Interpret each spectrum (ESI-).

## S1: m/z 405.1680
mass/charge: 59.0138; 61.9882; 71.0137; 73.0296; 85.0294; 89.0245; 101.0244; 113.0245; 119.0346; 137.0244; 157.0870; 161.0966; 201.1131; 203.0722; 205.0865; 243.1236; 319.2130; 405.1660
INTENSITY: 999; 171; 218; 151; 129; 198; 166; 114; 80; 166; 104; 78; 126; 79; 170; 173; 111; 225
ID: Low-mass fragments fit 137.0244 C7H5O3-, 113.0245 C5H5O3-, 101.0244 C4H5O3-, 89.0245 C3H5O3-, 85.0294 C4H5O2-, 73.0296 C3H5O2-, 71.0137 C3H3O2-, 59.0138 C2H3O2-. Commonly read as 137.0244 (hydroxybenzoate), 89.0245 (lactate), though other structures fit. No confident formula. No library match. Energy setting: 27.5.

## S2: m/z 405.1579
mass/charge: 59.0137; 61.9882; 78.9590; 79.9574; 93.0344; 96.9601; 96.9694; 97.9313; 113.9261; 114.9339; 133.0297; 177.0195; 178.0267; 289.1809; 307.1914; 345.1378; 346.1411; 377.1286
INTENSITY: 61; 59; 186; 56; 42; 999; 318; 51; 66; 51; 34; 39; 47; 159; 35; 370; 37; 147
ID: Neutral losses: C2H4 to 377.1286, C2H4O2 to 345.1378. Low-mass fragments fit 59.0137 C2H3O2-. No confident formula. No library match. Energy setting: 27.5.

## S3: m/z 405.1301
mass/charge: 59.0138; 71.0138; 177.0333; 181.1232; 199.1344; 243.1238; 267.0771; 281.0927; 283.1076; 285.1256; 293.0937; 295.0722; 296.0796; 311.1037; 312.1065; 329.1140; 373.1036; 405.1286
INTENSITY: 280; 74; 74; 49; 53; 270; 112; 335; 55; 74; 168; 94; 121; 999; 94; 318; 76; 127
annotation: C2H3O2-; C3H3O2-; -; C11H17O2-; -; -; -; -; -; C16H17N2O3-; C17H13N2O3-; -; -; C17H15N2O4- (loss of C2H6O4); -; -; -; C19H21N2O8- (precursor)
ID: Ion formula probably C19H21N2O8-. Estimated probability 0.77. Energy setting: 27.5.

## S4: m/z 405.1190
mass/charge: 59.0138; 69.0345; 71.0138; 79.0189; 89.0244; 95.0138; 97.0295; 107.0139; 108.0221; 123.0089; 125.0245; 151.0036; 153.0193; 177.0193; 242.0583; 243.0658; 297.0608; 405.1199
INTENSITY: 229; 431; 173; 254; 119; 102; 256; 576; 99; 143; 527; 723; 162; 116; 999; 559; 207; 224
annotation: C2H3O2-; C4H5O-; C3H3O2-; C5H3O-; C3H5O3-; C5H3O2-; C5H5O2-; -; -; -; C6H5O3-; -; C7H5O4-; C9H5O4-; C14H10O4-•; -; -; C20H21O9- (precursor)
ID: Tentatively trichocarpin, O=C(OCc1ccccc1)c1cc(O)ccc1OC1OC(CO)C(O)C(O)C1O or a related isomer (C20H22O9, [M-H]-). Likely class: Organooxygen compounds. Estimated probability 0.52. Energy setting: 27.5.
Possible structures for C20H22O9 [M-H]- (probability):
- trichocarpin, O=C(OCc1ccccc1)c1cc(O)ccc1OC1OC(CO)C(O)C(O)C1O (0.52)
- other (0.48)

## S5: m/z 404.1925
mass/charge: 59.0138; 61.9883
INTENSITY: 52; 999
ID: Low-mass fragments fit 59.0138 C2H3O2-. Candidate ion formulas, none certain: C18H30NO9- 0.88. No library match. Energy setting: 27.5.

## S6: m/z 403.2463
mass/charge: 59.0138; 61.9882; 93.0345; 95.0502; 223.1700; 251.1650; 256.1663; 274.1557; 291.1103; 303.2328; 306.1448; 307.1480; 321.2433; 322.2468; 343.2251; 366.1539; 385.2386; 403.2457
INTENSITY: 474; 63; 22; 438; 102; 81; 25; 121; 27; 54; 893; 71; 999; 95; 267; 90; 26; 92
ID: Neutral losses: C2H4O2 to 343.2251. Low-mass fragments fit 95.0502 C6H7O-, 59.0138 C2H3O2-. No confident formula. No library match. Energy setting: 27.5.

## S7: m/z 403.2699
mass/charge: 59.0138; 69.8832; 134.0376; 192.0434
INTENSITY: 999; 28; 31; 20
annotation: C2H3O2-; -; -; -
ID: Likely formula C21H40O7 ([M-H]-, ion C21H39O7-). Estimated probability 0.73. Energy setting: 27.5.

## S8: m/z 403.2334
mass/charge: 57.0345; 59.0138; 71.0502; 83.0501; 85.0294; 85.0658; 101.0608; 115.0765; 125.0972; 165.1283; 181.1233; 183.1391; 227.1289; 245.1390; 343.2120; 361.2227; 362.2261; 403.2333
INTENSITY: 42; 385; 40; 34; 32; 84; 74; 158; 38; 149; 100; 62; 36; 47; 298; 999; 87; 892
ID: Composition C20H35O8-; not identified further. Energy setting: 27.5.

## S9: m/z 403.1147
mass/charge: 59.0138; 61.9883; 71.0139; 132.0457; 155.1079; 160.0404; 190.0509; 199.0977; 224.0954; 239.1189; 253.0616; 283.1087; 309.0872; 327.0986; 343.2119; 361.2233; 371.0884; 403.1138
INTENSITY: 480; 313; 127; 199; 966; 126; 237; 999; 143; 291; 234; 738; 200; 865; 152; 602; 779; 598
annotation: C2H3O2-; -; C3H3O2-; C8H6NO-; -; C9H6NO2-; C10H8NO3-; -; C14H12N2O-•; C15H15N2O-; -; C16H15N2O3-; C14H15NO7-•; C17H15N2O5- (loss of C2H4O3); -; -; C18H15N2O7- (loss of CH4O); C19H19N2O8- (precursor)
ID: Composition C19H19N2O8-; not identified further. Estimated probability 0.93. Energy setting: 27.5.

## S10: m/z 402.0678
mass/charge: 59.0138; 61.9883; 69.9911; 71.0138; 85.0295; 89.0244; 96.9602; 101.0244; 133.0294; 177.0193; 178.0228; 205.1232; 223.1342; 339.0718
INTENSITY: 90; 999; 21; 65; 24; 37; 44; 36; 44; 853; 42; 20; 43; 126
annotation: C2H3O2-; -; -; C3H3O2-; -; -; -; -; C8H5O2-; C9H5O4-; -; -; -; -
ID: Ion formula probably C15H16NO12-. Estimated probability 0.57. Energy setting: 27.5.

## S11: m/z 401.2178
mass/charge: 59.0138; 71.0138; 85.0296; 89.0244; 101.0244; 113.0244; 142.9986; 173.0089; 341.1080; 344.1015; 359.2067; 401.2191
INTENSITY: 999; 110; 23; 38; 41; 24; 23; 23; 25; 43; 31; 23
annotation: C2H3O2-; C3H3O2-; -; -; C4H5O3-; -; -; -; -; -; -; C20H33O8- (precursor)
ID: Likely formula C20H34O8 ([M-H]-, ion C20H33O8-). Estimated probability 0.80. Energy setting: 27.5.

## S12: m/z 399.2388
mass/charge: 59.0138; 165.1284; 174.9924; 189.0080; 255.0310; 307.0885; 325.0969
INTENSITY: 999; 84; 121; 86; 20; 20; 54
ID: Low-mass fragments fit 59.0138 C2H3O2-. Candidate ion formulas, none certain: C21H35O7- 0.40. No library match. Energy setting: 27.5.

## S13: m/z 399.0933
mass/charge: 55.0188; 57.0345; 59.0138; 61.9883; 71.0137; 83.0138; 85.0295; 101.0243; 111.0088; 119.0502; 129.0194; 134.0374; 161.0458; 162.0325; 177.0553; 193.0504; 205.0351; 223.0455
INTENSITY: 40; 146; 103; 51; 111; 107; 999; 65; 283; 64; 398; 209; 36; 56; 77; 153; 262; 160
annotation: C3H3O-; C3H5O-; C2H3O2-; -; C3H3O2-; C4H3O2-; C4H5O2-; C4H5O3-; C5H3O3-; C8H7O-; C5H5O4-; C8H6O2-•; -; -; -; C10H9O4-; C7H9O7-; -
ID: Tentatively COc1cc(C=CC(=O)OC(C(=O)O)C(O)C(OC)C(O)C(=O)O)ccc1O or a related isomer (C17H20O11, [M-H]-). Estimated probability 0.52. Energy setting: 27.5.
Possible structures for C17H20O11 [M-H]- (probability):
- COc1cc(C=CC(=O)OC(C(=O)O)C(O)C(OC)C(O)C(=O)O)ccc1O (0.23)
- other (0.77)

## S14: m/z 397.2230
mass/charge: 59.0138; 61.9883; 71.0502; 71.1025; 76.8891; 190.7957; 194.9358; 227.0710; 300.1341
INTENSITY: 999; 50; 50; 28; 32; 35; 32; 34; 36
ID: Candidate ion formulas, none certain: C21H33O7- 0.74. Under C21H33O7-: main product ions: 71.0502 C4H7O-, 59.0138 C2H3O2-. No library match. Energy setting: 27.5.

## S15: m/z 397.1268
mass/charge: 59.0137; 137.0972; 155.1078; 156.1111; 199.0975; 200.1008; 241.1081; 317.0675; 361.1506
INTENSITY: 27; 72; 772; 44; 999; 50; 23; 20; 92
annotation: -; C9H13O-; C9H15O2-; -; C10H15O4-; -; -; -; C16H25O9- (loss of HCl)
ID: Likely formula C16H26O9 ([M+Cl]-, ion C16H26ClO9-). Estimated probability 0.88. Energy setting: 27.5.

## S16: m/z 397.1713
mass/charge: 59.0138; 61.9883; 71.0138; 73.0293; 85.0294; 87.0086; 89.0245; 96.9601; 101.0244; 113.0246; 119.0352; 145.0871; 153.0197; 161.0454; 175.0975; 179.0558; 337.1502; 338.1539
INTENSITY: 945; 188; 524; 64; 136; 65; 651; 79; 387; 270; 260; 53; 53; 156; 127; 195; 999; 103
annotation: C2H3O2-; -; C3H3O2-; C3H5O2-; C4H5O2-; C3H3O3-; C3H5O3-; -; C4H5O3-; C5H5O3-; C4H7O4-; C7H13O3-; C7H5O4-; C6H9O5-; C8H15O4-; C6H11O6-; -; -
ID: Composition C16H29O11-; not identified further. Estimated probability 0.96. Energy setting: 27.5.

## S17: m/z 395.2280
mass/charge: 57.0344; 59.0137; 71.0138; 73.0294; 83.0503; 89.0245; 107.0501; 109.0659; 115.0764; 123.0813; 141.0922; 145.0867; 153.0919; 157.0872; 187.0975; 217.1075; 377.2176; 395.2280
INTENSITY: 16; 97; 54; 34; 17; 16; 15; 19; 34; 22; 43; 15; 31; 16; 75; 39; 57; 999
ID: Neutral losses: H2O to 377.2176. Low-mass fragments fit 157.0872 C8H13O3-, 141.0922 C8H13O2-, 115.0764 C6H11O2-, 109.0659 C7H9O-, 107.0501 C7H7O-, 89.0245 C3H5O3-, 83.0503 C5H7O-, 73.0294 C3H5O2-, 71.0138 C3H3O2-, 59.0137 C2H3O2-, 57.0344 C3H5O-. Commonly read as 89.0245 (lactate), though other structures fit. No confident formula. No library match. Energy setting: 27.5.

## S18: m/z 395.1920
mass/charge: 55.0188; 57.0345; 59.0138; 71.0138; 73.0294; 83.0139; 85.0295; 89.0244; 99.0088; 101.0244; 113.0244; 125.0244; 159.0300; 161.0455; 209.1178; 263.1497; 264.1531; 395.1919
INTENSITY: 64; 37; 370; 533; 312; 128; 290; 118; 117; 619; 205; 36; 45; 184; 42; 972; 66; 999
annotation: C3H3O-; -; C2H3O2-; C3H3O2-; C3H5O2-; C4H3O2-; C4H5O2-; C3H5O3-; C4H3O3-; C4H5O3-; C5H5O3-; -; C6H7O5-; C6H9O5-; -; -; -; C17H31O10- (precursor)
ID: Likely formula C17H32O10 ([M-H]-, ion C17H31O10-). Likely class: Fatty Acyls. Estimated probability 0.99. Energy setting: 27.5.

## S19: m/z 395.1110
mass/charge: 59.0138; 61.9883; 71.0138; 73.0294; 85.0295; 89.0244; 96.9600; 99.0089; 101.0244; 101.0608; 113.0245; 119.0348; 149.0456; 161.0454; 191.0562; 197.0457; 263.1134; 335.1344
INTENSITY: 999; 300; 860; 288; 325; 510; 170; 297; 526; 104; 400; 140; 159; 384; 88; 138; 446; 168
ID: Low-mass fragments fit 113.0245 C5H5O3-, 101.0608 C5H9O2-, 101.0244 C4H5O3-, 99.0089 C4H3O3-, 89.0244 C3H5O3-, 85.0295 C4H5O2-, 73.0294 C3H5O2-, 71.0138 C3H3O2-, 59.0138 C2H3O2-. Commonly read as 113.0245 (hexuronic acid or hexose fragment), 89.0244 (lactate), though other structures fit. No confident formula. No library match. Energy setting: 27.5.

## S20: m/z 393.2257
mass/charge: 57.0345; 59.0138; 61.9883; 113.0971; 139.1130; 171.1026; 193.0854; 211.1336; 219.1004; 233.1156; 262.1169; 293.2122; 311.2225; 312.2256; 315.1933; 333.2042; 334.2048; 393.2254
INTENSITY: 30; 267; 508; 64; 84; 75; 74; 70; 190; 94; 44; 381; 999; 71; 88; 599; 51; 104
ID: Low-mass fragments fit 139.1130 C9H15O-, 113.0971 C7H13O-, 59.0138 C2H3O2-. No confident formula. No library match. Energy setting: 27.5.

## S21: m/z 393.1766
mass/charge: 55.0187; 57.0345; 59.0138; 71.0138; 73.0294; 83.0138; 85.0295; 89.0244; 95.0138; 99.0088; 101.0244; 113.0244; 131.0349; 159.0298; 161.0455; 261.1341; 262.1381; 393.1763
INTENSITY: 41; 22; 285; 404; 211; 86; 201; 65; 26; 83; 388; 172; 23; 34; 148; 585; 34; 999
annotation: C3H3O-; -; C2H3O2-; C3H3O2-; C3H5O2-; C4H3O2-; C4H5O2-; C3H5O3-; C5H3O2-; C4H3O3-; C4H5O3-; C5H5O3-; -; C6H7O5-; C6H9O5-; -; -; C17H29O10- (precursor)
ID: Likely formula C17H30O10 ([M-H]-, ion C17H29O10-). Likely class: Fatty Acyls. Estimated probability 0.99. Energy setting: 27.5.

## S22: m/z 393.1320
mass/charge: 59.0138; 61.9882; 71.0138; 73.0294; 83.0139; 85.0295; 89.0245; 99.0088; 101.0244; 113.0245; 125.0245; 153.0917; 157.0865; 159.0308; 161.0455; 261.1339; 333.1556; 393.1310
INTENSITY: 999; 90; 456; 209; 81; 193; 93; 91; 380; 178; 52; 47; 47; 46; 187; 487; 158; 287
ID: Low-mass fragments fit 125.0245 C6H5O3-, 113.0245 C5H5O3-, 101.0244 C4H5O3-, 99.0088 C4H3O3-, 89.0245 C3H5O3-, 85.0295 C4H5O2-, 83.0139 C4H3O2-, 73.0294 C3H5O2-, 71.0138 C3H3O2-, 59.0138 C2H3O2-. Commonly read as 113.0245 (hexuronic acid or hexose fragment), though other structures fit. No confident formula. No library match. Energy setting: 27.5.

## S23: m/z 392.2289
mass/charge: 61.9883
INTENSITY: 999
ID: Ion formula probably C18H34NO8-. Estimated probability 0.67. Energy setting: 27.5.

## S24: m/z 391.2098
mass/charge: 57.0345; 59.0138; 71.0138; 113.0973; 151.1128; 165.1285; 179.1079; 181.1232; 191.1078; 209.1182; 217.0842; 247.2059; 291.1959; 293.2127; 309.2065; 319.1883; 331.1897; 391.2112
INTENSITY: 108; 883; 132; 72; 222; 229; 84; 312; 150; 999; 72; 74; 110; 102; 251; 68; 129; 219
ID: Neutral losses: C2H4O2 to 331.1897. Low-mass fragments fit 151.1128 C10H15O-, 113.0973 C7H13O-, 71.0138 C3H3O2-, 59.0138 C2H3O2-, 57.0345 C3H5O-. No confident formula. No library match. Energy setting: 27.5.

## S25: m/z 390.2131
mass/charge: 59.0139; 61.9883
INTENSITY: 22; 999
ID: Ion formula probably C18H32NO8-. Estimated probability 0.52. Energy setting: 27.5.

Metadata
Organism listed for the study: Boehmeria nivea
Acquired on: Q Exactive
Title: Reference metabolome of Boehmeria nivea, several tissues, redundant spectra removed
